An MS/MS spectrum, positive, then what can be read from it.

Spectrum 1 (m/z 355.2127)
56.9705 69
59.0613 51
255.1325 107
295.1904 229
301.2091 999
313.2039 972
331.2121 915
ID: Mass differences fit C2H2O to 313.2039. Fragments with one fitting formula: 59.0613 C2H7N2+. It comes off at 134 s.

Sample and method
Run type: pooled QC
Dataset: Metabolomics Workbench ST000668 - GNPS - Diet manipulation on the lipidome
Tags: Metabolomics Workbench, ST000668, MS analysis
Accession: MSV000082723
